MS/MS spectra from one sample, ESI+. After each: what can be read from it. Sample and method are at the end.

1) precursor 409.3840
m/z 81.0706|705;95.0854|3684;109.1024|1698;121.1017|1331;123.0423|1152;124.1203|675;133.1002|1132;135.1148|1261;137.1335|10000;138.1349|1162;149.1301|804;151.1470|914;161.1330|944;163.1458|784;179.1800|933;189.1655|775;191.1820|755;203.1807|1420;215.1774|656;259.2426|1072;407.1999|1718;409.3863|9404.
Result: Small ions: 95.0854 C7H11+. RT = 765 s

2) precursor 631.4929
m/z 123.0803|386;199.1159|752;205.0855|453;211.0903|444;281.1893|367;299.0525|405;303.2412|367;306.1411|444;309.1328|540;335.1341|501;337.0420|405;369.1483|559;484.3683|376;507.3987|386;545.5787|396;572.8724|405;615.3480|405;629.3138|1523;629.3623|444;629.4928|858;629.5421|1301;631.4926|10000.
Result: Ion formula probably C39H67O6+. A better scan would help confirm this. RT = 765 s

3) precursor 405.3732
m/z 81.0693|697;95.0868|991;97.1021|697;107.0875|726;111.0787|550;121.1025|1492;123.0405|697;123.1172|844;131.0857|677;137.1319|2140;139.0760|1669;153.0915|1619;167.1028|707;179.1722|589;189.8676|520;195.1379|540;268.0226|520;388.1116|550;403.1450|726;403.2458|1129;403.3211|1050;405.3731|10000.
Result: Ion formula probably C27H49O2+. RT = 765 s

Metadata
Organism: Citrus sinensis
Mass spectrometer: maXis 4G
Study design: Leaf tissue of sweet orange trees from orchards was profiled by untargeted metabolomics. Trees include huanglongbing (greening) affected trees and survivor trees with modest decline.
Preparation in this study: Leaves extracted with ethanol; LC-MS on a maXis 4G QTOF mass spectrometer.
Material: leaf
Method: maXis 4G LC-MS
Extract: ethanol
Project: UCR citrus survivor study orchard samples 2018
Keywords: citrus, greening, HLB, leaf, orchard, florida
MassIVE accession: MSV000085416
